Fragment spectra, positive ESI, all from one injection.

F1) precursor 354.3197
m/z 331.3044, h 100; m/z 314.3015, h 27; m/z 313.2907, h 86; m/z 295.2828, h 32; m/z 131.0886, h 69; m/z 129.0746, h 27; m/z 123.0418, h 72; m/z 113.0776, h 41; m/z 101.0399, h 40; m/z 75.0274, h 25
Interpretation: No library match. No formula scored well. RT = 7.8 min

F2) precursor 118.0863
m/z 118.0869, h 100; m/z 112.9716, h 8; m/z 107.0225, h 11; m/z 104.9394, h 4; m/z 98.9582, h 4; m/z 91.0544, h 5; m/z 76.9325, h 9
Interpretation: The ion is C5H12NO2+. This scan alone may not settle the call. RT = 8.4 min

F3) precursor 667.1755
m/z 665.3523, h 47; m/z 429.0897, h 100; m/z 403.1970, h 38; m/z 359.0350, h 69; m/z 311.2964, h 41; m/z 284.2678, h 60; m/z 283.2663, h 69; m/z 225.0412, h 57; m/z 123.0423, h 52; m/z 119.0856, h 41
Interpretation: Reads as siloxane background ion. This scan alone may not settle the call. (p = 0.93). RT = 8.3 min

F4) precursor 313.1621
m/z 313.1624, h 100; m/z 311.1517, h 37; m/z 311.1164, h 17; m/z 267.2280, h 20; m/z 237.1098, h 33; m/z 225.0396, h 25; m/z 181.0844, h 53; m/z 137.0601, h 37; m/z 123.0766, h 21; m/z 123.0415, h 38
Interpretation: Ion formula probably C14H26NaO6+. This spectrum alone may not be enough to confirm it. RT = 8.7 min

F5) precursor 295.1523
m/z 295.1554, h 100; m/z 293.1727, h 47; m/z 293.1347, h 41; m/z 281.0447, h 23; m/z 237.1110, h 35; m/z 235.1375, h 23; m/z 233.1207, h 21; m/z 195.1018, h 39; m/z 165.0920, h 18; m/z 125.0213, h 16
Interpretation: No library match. No formula scored well. RT = 8.6 min

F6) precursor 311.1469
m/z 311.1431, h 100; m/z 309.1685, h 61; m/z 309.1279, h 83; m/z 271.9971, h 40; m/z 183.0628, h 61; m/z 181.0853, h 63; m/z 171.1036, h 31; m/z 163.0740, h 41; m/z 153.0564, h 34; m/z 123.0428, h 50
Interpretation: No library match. No formula scored well. RT = 8.9 min

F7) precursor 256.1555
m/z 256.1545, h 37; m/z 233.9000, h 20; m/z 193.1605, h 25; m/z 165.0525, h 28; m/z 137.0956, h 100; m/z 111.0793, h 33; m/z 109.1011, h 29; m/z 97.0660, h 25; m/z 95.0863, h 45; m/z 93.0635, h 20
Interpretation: Fragment formulas: 137.0956 C9H13O+, 109.1011 C8H13+, 95.0863 C7H11+. Ion formula probably C13H22NO4+. Much of the strong signal is not assigned to this ion. RT = 8.5 min

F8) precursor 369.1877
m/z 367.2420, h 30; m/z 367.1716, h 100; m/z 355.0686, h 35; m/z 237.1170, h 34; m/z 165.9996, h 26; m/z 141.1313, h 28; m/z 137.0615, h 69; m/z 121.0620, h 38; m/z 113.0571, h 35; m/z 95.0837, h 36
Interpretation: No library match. No formula scored well. RT = 8.0 min

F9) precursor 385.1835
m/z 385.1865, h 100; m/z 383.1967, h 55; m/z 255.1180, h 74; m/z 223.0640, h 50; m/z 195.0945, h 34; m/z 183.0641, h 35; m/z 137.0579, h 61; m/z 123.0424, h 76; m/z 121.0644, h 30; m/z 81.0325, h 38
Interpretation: Reads as siloxane background ion. This scan alone may not settle the call. (p = 0.93). RT = 8.7 min

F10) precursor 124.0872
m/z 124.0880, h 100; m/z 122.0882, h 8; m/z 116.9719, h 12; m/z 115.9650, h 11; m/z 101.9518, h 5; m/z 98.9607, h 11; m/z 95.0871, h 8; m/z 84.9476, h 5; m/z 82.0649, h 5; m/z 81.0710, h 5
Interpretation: Ion formula probably C6H10N3+. RT = 8.0 min

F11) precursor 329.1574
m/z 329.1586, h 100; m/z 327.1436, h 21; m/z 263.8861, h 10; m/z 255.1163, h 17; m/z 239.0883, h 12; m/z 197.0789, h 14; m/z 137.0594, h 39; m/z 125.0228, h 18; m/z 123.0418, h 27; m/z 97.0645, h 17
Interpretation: Ion formula probably C14H26NaO7+. This ion alone may not settle the call. RT = 8.3 min

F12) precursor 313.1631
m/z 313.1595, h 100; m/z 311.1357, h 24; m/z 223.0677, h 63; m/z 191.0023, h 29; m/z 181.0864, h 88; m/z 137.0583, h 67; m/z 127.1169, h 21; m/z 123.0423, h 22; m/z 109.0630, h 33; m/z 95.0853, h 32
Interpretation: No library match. No formula scored well. Fragments with one fitting formula: 95.0853 C7H11+. RT = 8.3 min

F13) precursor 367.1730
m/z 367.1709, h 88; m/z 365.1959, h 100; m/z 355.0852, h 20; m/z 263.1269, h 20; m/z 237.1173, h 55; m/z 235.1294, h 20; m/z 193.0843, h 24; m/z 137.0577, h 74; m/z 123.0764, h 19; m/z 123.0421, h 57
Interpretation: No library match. No formula scored well. Neutral losses: C5H8O4 to 235.1294. RT = 8.2 min

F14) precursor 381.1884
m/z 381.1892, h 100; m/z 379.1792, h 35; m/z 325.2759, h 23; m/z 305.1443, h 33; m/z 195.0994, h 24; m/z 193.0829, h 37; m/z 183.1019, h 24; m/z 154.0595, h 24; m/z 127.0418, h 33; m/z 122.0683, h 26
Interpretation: Ion formula probably C18H30NaO7+. This spectrum alone may not be enough to confirm it. RT = 8.1 min

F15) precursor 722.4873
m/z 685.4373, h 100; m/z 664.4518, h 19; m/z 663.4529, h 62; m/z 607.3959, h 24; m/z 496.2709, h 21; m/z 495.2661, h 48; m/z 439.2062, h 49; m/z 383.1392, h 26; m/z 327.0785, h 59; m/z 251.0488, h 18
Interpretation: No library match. No formula scored well. RT = 8.6 min

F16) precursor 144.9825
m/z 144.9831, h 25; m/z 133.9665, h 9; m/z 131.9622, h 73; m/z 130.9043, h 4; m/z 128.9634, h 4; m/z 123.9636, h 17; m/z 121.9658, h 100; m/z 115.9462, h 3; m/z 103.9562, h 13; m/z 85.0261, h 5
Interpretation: Reads as inorganic or metal-containing ion. (p = 0.80). RT = 8.8 min

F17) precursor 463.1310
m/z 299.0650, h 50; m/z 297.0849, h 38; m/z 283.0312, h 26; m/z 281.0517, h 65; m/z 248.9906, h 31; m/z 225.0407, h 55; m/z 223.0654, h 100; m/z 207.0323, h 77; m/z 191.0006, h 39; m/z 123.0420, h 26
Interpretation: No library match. No formula scored well. RT = 7.4 min

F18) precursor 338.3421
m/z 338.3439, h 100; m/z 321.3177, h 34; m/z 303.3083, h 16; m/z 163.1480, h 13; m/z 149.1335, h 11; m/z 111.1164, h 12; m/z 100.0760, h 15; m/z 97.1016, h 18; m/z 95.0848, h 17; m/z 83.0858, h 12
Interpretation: Fragment formulas: 321.3177 C22H41O+, 97.1016 C7H13+, 95.0848 C7H11+. Likely the lipid FA 22:1 amide (C22H43NO, [M+H]+). (p = 0.74). RT = 7.9 min

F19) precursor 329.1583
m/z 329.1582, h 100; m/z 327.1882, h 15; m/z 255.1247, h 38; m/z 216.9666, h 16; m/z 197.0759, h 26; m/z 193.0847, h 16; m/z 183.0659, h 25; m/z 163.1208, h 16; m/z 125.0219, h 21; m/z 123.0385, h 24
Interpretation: Ion formula probably C14H26NaO7+. This ion alone may not settle the call. RT = 7.8 min

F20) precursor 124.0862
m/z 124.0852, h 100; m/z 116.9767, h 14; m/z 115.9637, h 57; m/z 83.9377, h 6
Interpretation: Reads as inorganic or metal-containing ion. This scan alone may not settle the call. (p = 0.74). RT = 7.5 min

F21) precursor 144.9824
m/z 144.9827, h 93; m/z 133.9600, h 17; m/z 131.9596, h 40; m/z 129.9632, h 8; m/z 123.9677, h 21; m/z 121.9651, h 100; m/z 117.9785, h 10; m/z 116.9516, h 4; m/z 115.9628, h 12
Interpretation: Reads as inorganic or metal-containing ion. (p = 0.80). RT = 8.3 min

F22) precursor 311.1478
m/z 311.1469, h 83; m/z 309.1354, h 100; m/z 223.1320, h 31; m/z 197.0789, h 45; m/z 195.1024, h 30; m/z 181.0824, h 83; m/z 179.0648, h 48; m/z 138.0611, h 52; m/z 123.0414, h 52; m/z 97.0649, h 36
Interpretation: Ion formula probably C14H24NaO6+. This scan alone may not settle the call. RT = 7.7 min

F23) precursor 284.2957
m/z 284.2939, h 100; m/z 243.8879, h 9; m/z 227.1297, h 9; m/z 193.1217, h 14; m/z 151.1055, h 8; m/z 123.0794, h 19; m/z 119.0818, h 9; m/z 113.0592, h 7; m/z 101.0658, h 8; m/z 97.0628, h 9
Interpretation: Ion formula probably C18H38NO+. This scan alone may not settle the call. RT = 7.2 min

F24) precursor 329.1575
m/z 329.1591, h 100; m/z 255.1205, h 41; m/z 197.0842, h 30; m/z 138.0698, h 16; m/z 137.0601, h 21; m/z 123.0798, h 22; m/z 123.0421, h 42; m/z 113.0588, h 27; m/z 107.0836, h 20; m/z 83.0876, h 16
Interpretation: Ion formula probably C14H26NaO7+. This ion alone may not settle the call. RT = 8.9 min

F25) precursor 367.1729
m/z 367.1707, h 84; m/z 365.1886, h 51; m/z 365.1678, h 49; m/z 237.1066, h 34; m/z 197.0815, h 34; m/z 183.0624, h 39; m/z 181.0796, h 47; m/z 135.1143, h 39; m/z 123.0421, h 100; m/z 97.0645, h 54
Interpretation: Ion formula probably C17H28NaO7+. This spectrum alone may not be enough to confirm it. RT = 8.8 min

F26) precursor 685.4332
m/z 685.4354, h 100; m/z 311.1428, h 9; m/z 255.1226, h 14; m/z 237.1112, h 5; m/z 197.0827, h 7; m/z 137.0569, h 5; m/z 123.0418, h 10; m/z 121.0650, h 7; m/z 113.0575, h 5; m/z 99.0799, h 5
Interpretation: Ion formula probably C42H63NaO4P+. This ion alone may not settle the call. RT = 8.5 min

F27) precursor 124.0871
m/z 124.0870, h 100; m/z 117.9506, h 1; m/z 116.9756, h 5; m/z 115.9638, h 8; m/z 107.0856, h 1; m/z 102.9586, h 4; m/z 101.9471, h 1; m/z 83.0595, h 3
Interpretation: Ion formula probably C6H10N3+. RT = 8.6 min

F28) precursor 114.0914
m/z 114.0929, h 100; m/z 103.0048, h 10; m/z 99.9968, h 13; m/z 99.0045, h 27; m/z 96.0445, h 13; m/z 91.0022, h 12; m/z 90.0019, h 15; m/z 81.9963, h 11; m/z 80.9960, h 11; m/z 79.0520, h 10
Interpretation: Ion formula probably C6H12NO+. RT = 8.7 min

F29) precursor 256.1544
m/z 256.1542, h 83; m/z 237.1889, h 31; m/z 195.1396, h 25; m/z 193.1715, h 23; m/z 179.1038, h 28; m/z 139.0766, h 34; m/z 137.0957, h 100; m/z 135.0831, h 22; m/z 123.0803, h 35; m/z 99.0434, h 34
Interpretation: Peaks explained: 195.1396 C12H19O2+, 139.0766 C8H11O2+, 137.0957 C9H13O+, 123.0803 C8H11O+, 99.0434 C5H7O2+. Ion formula probably C13H22NO4+. RT = 8.9 min

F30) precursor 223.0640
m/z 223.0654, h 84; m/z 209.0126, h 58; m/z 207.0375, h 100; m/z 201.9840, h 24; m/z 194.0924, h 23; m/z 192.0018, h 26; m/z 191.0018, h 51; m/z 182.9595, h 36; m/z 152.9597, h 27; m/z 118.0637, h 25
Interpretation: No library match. No formula scored well. RT = 8.7 min

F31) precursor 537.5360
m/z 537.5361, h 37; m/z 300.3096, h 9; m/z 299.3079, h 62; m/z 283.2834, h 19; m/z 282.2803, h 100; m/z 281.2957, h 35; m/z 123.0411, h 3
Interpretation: Assigned ions: 299.3079 C18H39N2O+, 282.2803 C18H36NO+, 281.2957 C18H37N2+. Tentatively N-[2-(hexadecanoylamino)ethyl]hexadecanamide, CCCCCCCCCCCCCCCC(=O)NCCNC(=O)CCCCCCCCCCCCCCC or a related isomer (C34H68N2O2, [M+H]+). Likely class: Fatty Acyls. (p = 0.66). RT = 8.1 min.
Chance of each structure for C34H68N2O2 [M+H]+: N-[2-(hexadecanoylamino)ethyl]hexadecanamide, CCCCCCCCCCCCCCCC(=O)NCCNC(=O)CCCCCCCCCCCCCCC, p=66% | other, p=34%

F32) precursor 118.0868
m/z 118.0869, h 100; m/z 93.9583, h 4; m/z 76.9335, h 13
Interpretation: Ion formula probably C5H12NO2+. RT = 7.8 min

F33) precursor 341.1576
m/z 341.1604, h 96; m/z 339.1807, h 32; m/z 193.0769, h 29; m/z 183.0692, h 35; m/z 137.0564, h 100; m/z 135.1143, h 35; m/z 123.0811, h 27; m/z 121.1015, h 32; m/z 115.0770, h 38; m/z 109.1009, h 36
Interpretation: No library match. No formula scored well. Fragments with one fitting formula: 123.0811 C8H11O+, 121.1015 C9H13+, 109.1009 C8H13+. RT = 8.4 min

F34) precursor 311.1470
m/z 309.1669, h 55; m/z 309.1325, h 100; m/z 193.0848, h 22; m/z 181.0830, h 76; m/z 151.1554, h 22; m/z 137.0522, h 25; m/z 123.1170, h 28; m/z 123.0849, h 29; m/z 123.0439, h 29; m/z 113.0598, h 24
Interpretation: Fragments: 181.0830 C8H14NaO3+, 123.1170 C9H15+, 123.0439 C7H7O2+, 113.0598 C6H9O2+. Ion formula probably C14H24NaO6+. RT = 8.3 min

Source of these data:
Species: Eggerthella lenta
Mass spectrometer: maXis
Preparation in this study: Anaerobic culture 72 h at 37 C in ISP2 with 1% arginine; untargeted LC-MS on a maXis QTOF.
Strain: DSM11863
Method: maXis
Time: 72 h
Medium: ISP2 with 1% arginine
Setting: anaerobic, 37 C
Data set: UCSF E lenta cultures of 30 isolates
